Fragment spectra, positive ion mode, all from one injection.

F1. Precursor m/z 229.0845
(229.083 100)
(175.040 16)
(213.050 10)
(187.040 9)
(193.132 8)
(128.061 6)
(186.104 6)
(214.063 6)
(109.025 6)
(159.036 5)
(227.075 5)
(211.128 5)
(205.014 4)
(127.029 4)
Ion formula probably C14H13O3+. RT 2.0 min.

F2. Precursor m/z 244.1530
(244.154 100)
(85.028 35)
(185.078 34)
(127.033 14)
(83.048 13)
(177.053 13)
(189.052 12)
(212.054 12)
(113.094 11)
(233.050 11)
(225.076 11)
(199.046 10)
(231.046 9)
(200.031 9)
Ion formula probably C12H22NO4+. RT 1.5 min.

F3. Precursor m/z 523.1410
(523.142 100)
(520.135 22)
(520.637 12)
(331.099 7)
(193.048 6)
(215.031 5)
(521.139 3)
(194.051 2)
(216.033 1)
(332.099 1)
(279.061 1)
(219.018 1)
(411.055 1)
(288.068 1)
Composition C22H28NaO13+; not identified further. RT 1.7 min.

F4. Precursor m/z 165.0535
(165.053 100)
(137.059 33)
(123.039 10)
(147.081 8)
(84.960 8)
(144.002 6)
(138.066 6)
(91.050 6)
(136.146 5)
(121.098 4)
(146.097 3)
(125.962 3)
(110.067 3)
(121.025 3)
Ion formula probably C9H9O3+. RT 1.5 min.

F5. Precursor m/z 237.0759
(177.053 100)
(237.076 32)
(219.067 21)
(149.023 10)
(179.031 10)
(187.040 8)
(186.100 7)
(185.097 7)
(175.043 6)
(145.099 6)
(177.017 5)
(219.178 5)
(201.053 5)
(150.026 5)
Ion formula probably C12H13O5+. RT 2.0 min.

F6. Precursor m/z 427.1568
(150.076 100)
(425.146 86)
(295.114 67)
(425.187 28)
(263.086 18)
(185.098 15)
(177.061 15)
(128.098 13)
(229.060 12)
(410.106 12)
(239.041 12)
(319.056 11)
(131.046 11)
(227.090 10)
Ion formula probably C20H27O10+. This scan alone may not settle the call. RT 1.7 min.

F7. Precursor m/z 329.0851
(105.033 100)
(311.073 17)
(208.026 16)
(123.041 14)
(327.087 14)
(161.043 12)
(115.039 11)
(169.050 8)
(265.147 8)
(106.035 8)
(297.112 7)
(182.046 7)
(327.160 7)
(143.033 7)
Ion formula probably C14H17O9+. RT 1.8 min.

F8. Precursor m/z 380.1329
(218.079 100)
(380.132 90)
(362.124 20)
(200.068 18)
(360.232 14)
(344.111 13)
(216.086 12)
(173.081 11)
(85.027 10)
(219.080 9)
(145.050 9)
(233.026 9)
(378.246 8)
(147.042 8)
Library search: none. Candidate ion formulas, none certain: C18H22NO8+ (score 0.73, explains 76%). The first would be C18H21NO8 as [M+H]+. Losses from the precursor: H2O to 362.124, 2 H2O to 344.111, C6H10O5 to 218.079, C6H12O6 to 200.068. RT 1.5 min.

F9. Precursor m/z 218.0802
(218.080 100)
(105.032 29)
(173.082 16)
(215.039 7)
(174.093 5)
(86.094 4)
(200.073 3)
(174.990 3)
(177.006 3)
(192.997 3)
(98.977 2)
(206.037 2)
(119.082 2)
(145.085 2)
Ion C12H12NO3+, likely [M+H]+ of C12H11NO3; structure open. RT 1.6 min.

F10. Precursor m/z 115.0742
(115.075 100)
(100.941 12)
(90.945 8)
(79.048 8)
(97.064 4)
Ion formula probably C6H11O2+. RT 1.5 min.

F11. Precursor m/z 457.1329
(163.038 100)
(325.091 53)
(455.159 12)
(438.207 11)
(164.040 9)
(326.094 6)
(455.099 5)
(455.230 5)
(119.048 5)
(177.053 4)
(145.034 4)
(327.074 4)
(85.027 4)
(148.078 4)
Ion C20H25O12+, likely [M+H]+ of C20H24O12; structure open. RT 1.6 min.
Ranked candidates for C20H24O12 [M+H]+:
- O=c1ccc2c(OC3OC(COC4OCC(O)(CO)C4O)C(O)C(O)C3O)cccc2o1 20%
- apiosylskimmin, O=c1ccc2ccc(OC3OC(COC4OCC(O)(CO)C4O)C(O)C(O)C3O)cc2o1 8%
- O=c1ccc2ccc(OC3OC(COC4OCC(O)C(O)C4O)C(O)C(O)C3O)cc2o1 4%
- O=c1ccc2ccc(OC3OC(CO)C(O)C(O)C3OC3OCC(O)(CO)C3O)cc2o1 4%
- something else 64%

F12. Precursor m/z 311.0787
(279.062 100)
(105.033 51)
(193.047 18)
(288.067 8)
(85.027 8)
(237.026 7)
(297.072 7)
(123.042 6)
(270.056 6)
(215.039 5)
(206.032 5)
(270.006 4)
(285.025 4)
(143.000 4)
Likely metal adduct ion. RT 1.7 min.

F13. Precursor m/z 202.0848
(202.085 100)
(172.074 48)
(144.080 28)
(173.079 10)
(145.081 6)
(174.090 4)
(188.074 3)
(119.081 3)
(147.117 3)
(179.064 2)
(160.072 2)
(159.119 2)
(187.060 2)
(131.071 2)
Ion C12H12NO2+, likely [M+H]+ of C12H11NO2; structure open. This scan alone may not settle the call. RT 1.8 min.

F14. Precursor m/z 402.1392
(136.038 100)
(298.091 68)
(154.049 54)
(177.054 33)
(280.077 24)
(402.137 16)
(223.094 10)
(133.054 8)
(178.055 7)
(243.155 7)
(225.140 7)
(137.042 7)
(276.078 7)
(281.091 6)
Ion C17H24NO10+, likely [M+H]+ of C17H23NO10; structure open. This scan alone may not settle the call. RT 1.7 min.
Ranked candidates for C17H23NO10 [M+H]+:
- CC(C)(OC1OC(COC(=O)c2cc(N)ccc2O)C(O)C(O)C1O)C(=O)O (in silico) 12%
- something else 88%

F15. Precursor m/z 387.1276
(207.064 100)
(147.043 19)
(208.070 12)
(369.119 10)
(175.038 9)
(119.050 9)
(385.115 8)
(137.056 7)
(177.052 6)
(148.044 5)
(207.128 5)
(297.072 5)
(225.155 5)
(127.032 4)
Ion C17H23O10+, likely [M+H]+ of C17H22O10; structure open. RT 1.9 min.

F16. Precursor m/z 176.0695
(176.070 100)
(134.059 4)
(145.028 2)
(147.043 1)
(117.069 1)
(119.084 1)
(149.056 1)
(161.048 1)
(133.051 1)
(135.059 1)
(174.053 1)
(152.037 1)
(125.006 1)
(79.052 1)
Ion C10H10NO2+, likely [M+H]+ of C10H9NO2; structure open. RT 1.8 min.
Ranked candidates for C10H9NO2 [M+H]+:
- N-Acetyl-3-hydroxyindole, CC(=O)n1cc(O)c2ccccc21 12%
- 4-Hydroxy-1-methyl-2-quinolone, Cn1c(=O)cc(O)c2ccccc21 5%
- Indoxyl acetate, CC(=O)Oc1c[nH]c2ccccc12 5%
- something else 78%

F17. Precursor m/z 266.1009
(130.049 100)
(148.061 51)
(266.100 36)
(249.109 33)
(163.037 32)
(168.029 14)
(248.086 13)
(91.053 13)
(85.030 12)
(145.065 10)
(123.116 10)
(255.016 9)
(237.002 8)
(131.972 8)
Ion C13H16NO5+, likely [M+H]+ of C13H15NO5; structure open. Class: Carboxylic acids and derivatives. RT 1.9 min.
Ranked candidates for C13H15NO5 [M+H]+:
- N-Phenylacetylglutamic acid, O=C(O)CCC(NC(=O)Cc1ccccc1)C(=O)O 31%
- something else 69%

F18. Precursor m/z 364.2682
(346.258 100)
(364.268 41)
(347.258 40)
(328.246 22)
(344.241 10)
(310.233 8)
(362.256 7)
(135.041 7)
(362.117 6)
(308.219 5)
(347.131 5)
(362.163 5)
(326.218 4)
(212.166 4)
Ion C18H38NO6+, likely [M+H]+ of C18H37NO6; structure open. This scan alone may not settle the call. RT 1.6 min.
Ranked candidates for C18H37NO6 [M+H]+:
- OCCCC(O)CCCCCCCCC(O)C1NC(CO)C(O)C1O 10%
- OCCCC(O)C(O)CCCCCCCCC1NC(CO)C(O)C1O 4%
- OCCCCC(O)CCCCCCCC(O)C1NC(CO)C(O)C1O (in silico) 4%
- something else 82%

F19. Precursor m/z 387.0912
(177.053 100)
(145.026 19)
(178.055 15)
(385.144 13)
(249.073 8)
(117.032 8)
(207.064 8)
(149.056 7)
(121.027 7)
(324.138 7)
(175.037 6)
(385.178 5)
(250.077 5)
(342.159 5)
Ion C16H19O11+, likely [M+H]+ of C16H18O11; structure open. This scan alone may not settle the call. RT 1.5 min.
Ranked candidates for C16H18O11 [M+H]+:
- O-Feruloylgalactaric acid, COc1cc(C=CC(=O)OC(C(=O)O)C(O)C(O)C(O)C(=O)O)ccc1O 30%
- something else 70%

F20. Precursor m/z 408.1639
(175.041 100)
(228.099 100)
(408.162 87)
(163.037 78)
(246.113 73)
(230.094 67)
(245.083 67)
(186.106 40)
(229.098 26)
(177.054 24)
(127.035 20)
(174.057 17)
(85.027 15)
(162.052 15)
Ion C20H26NO8+, likely [M+H]+ of C20H25NO8; structure open. This scan alone may not settle the call. RT 1.8 min.

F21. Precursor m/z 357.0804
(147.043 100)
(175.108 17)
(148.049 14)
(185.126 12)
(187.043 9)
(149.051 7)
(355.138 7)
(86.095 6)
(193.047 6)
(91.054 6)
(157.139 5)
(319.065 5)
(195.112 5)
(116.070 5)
[M+H]+ of C15H16O10, probably Coumaroyl + C6H9O8, O=C(C=Cc1ccc(O)cc1)OC(C(=O)O)C(O)C(O)C(O)C(=O)O. This scan alone may not settle the call. RT 1.5 min.
Ranked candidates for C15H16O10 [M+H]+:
- Coumaroyl + C6H9O8, O=C(C=Cc1ccc(O)cc1)OC(C(=O)O)C(O)C(O)C(O)C(=O)O 75%
- something else 25%

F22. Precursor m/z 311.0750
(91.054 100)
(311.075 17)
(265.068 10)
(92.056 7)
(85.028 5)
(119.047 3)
Ion C14H15O8+, likely [M+H]+ of C14H14O8; structure open. RT 1.6 min.

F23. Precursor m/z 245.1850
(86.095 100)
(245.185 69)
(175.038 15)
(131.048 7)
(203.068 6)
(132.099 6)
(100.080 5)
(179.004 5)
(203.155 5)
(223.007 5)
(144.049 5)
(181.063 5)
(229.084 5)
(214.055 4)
Ion C12H25N2O3+, likely [M+H]+ of C12H24N2O3; structure open. Class: Carboxylic acids and derivatives. RT 1.8 min.
Ranked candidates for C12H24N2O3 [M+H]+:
- Leucylleucine, CC(C)CC(N)C(=O)NC(CC(C)C)C(=O)O 10%
- H-Leu-Ile-OH, CCC(C)C(NC(=O)C(N)CC(C)C)C(=O)O 7%
- something else 83%

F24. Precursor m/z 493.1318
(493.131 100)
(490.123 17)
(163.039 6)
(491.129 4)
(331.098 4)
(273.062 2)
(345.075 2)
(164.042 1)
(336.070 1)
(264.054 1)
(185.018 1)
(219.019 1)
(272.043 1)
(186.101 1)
Composition C21H26NaO12+; not identified further. RT 1.6 min.

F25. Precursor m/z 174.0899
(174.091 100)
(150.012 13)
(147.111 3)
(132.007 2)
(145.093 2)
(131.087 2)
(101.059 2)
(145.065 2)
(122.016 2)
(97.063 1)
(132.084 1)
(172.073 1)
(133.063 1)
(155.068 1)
Ion formula probably C11H12NO+. This scan alone may not settle the call. RT 1.7 min.

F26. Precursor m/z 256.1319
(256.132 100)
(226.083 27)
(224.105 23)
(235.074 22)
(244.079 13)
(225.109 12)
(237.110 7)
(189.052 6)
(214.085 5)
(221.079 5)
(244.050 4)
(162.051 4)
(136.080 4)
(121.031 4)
Ion formula probably C16H18NO2+. RT 1.9 min.

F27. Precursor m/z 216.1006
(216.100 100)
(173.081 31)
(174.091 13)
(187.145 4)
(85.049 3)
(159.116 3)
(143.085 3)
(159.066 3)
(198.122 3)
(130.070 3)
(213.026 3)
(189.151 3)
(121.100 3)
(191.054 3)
Ion C13H14NO2+, likely [M+H]+ of C13H13NO2; structure open. RT 1.8 min.

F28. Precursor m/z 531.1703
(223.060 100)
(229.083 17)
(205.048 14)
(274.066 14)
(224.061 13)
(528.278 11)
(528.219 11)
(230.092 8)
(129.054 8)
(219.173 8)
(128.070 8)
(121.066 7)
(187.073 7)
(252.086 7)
Ion formula probably C23H31O14+. This ion alone may not settle the call. RT 1.7 min.

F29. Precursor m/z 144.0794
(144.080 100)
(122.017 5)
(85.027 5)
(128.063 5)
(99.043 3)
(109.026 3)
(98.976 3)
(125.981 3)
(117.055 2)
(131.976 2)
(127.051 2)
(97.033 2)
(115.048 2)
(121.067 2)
Ion formula probably C10H10N+. This scan alone may not settle the call. RT 1.6 min.

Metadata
Sample origin: Citrus sinensis
MS platform: maXis 4G
Preparation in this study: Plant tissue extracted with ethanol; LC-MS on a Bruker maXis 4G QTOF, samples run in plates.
Material: Leaf
Strain: Valencia
Hlb disease rating: 5
Genotype: rootstock: Swingle
Study: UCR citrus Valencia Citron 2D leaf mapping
